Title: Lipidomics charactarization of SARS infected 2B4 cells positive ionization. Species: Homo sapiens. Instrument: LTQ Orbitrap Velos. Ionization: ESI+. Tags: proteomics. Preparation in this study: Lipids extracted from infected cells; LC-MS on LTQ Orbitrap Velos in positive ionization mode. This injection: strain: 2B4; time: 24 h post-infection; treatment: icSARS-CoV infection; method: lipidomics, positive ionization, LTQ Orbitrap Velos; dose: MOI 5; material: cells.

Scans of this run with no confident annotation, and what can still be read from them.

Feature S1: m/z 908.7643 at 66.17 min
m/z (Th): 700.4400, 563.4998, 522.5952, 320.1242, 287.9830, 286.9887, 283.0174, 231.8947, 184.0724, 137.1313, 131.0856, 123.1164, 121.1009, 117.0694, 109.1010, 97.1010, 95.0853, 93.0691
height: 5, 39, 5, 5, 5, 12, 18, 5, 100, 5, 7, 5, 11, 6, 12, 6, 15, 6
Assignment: By mass alone: 137.1313 C10H17+, 131.0856 C10H11+, 121.1009 C9H13+, 117.0694 C9H9+, 109.1010 C8H13+, 97.1010 C7H13+, 95.0853 C7H11+, 93.0691 C7H9+.

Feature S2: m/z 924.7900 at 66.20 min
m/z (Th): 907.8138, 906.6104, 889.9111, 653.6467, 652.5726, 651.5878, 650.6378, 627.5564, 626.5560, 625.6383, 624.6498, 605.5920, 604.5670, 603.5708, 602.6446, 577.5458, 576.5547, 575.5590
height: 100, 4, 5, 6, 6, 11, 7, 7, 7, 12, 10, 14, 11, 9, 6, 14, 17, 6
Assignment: Ion formula probably C59H104NO6+. What was isolated is the M+2 isotope of that ion.

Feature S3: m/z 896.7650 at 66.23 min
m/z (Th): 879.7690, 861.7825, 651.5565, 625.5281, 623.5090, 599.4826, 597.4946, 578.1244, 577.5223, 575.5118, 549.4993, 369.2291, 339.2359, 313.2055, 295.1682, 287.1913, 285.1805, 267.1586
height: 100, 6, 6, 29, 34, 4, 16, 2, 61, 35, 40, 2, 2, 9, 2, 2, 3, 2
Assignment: Ion formula probably C57H102NO6+. This scan alone may not settle the call.

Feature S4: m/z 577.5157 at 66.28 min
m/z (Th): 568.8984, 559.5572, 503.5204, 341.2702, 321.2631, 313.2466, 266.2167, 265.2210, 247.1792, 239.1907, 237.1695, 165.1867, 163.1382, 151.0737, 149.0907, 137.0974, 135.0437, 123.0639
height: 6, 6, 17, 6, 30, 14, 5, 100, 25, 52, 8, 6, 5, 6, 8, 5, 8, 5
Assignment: Ion formula probably C37H69O4+. This scan alone may not settle the call.

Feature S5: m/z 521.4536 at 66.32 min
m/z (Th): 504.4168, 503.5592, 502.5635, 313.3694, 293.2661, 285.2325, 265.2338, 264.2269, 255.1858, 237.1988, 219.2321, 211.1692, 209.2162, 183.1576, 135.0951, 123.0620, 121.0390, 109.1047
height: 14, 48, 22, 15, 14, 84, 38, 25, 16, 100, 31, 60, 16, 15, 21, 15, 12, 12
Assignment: Ion formula C33H61O4+; adduct and structure open. This scan alone may not settle the call. Some main peaks are unassigned, so the spectrum may be mixed.

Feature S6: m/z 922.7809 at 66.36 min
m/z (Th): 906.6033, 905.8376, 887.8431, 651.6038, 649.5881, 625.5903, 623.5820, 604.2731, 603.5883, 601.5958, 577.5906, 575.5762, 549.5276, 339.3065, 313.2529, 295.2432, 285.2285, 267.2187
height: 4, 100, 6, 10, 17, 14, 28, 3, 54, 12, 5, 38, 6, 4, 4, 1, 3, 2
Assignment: Ion formula probably C59H104NO6+.

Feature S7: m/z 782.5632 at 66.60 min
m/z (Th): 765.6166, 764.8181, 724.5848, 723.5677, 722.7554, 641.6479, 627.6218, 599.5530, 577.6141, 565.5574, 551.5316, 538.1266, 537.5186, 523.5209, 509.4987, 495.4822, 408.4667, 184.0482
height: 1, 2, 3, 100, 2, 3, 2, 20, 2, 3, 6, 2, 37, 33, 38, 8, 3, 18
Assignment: Ion formula C42H82NNaO8P+; adduct and structure open. This scan alone may not settle the call.

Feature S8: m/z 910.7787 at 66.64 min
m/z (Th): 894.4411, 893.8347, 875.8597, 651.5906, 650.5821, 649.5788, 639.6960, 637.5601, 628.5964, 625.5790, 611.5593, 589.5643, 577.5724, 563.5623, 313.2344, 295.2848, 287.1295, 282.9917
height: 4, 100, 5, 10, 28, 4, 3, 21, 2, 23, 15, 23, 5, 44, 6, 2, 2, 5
label: -, -, -, C41H79O5+, -, -, -, -, -, C42H75NO2+•, C38H75O5+, -, -, -, -, -, -, -
Assignment: Ion formula probably C58H104NO6+. This scan alone may not settle the call.

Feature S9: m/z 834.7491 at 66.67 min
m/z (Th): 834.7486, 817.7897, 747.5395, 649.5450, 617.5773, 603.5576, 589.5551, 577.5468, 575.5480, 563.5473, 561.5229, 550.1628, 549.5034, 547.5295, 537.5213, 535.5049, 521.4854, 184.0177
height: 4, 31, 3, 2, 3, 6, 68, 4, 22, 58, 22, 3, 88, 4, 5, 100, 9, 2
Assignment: Ion formula C52H100NO6+; adduct and structure open. This scan alone may not settle the call.

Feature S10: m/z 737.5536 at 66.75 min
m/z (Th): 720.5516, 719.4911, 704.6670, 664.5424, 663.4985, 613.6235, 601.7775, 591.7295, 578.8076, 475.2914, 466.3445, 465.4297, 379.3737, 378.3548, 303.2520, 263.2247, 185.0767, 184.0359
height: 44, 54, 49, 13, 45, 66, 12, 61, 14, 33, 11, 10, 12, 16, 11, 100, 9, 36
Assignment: Ion formula probably C42H78N2O6P+. This scan alone may not settle the call.

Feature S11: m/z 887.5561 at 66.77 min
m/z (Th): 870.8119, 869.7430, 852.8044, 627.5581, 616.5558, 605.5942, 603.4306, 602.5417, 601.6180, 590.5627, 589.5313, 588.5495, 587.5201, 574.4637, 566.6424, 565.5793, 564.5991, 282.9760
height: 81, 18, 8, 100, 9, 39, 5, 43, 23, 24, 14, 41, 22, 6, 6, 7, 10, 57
label: -, -, -, -, -, -, -, C43H70O+•, -, -, -, -, C35H71O6+, -, -, -, -, -
Assignment: C45H85NaO13P+; most likely C45H85O13P as [M+Na]+. No structure assigned. Class: Glycerophospholipids. This scan alone may not settle the call.

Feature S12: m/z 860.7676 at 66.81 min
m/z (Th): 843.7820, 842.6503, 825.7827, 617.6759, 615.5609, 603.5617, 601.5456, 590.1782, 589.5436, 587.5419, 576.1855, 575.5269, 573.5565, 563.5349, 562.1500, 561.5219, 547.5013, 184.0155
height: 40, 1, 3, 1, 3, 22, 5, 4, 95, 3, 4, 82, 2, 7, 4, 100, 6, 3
label: -, -, -, -, -, -, -, -, -, -, -, C37H69NO3+•, -, -, -, C37H69O3+, -, -
Assignment: Ion formula C54H102NO6+; adduct and structure open. Class: Glycerolipids. This scan alone may not settle the call.

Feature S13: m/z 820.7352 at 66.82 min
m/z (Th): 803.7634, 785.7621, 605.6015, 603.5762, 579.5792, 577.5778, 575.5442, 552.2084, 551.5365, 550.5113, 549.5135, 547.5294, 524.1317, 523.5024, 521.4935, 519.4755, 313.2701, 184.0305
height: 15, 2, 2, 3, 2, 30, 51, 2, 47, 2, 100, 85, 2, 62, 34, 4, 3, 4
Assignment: Ion formula probably C51H98NO6+. This scan alone may not settle the call.

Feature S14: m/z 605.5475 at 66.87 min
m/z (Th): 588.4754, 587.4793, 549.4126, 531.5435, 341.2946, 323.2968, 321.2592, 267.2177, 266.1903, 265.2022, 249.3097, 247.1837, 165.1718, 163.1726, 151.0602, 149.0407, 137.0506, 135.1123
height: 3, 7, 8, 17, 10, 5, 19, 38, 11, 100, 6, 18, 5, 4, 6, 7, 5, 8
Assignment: Ion formula probably C39H73O4+.

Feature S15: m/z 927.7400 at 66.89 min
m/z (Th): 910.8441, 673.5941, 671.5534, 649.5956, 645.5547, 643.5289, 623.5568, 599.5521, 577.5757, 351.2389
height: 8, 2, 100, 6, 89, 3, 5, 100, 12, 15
label: -, -, C41H76NaO5+, -, C43H74NaO2+, -, -, -, -, -
Assignment: Ion formula probably C59H100NaO6+.

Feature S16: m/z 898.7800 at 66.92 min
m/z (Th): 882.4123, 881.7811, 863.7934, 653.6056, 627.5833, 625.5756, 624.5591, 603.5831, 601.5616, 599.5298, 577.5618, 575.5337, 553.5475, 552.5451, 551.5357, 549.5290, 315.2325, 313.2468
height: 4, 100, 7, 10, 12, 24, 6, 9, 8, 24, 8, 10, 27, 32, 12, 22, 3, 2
label: -, C57H103NO5+•, -, C41H81O5+, -, C39H77O5+, -, C44H75+, -, -, -, -, -, -, C36H71O3+, -, -, -
Assignment: Ion formula probably C57H104NO6+. This scan alone may not settle the call.

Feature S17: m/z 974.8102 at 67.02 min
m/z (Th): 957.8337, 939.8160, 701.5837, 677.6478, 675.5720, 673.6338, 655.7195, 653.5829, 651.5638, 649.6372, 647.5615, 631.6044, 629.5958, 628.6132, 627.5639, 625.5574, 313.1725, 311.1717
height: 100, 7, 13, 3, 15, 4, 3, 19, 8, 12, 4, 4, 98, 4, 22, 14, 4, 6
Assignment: Ion formula probably C63H108NO6+.

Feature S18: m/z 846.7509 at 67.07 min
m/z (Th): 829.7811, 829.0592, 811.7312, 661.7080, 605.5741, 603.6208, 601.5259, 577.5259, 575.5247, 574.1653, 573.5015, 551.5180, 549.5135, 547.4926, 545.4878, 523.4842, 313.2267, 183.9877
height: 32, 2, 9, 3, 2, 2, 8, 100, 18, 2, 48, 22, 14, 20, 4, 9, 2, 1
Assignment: Ion formula probably C53H100NO6+.

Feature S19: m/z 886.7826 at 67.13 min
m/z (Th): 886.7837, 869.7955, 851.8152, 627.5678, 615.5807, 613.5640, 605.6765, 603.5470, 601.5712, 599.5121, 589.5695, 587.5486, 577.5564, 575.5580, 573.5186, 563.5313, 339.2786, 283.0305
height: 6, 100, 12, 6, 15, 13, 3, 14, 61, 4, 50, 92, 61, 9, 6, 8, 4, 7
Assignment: Ion formula probably C56H104NO6+. This scan alone may not settle the call.

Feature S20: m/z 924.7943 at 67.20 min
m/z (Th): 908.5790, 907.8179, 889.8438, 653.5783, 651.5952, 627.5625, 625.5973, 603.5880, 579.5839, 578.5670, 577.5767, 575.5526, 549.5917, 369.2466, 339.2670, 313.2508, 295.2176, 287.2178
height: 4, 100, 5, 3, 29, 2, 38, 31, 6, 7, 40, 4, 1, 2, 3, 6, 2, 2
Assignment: Ion formula probably C59H106NO6+.

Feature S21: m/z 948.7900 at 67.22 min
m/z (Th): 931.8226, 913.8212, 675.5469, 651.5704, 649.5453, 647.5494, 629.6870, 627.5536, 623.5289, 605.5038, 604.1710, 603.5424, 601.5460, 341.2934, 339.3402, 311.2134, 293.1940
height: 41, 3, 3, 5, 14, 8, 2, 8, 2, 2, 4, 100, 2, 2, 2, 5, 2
label: -, -, -, C44H75O3+, -, -, -, C38H75O6+, -, -, -, -, -, -, -, -, -
Assignment: Ion formula probably C59H107NNaO6+. This ion alone may not settle the call.

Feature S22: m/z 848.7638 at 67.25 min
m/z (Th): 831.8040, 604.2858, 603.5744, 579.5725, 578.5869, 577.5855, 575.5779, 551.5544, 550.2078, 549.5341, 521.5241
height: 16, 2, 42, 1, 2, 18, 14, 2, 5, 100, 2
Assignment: Ion formula probably C53H102NO6+. This scan alone may not settle the call.

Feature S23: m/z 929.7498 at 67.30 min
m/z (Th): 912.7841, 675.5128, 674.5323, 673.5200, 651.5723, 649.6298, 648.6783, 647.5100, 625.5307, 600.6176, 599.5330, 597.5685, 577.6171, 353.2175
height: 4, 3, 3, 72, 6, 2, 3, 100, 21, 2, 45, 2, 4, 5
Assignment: Ion formula C59H102NaO6+; adduct and structure open. This scan alone may not settle the call.

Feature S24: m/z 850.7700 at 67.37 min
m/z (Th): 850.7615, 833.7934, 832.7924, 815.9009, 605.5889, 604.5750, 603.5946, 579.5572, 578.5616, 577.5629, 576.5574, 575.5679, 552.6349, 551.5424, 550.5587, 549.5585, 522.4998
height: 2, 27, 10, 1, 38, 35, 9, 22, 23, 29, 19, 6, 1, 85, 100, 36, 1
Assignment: Ion formula probably C53H102NO6+. What was isolated is the M+2 isotope of that ion.

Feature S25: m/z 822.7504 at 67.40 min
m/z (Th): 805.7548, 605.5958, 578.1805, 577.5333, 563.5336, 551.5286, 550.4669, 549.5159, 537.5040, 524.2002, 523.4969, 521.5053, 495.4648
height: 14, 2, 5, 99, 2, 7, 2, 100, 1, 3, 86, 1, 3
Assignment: Ion formula C51H100NO6+; adduct and structure open. This scan alone may not settle the call.
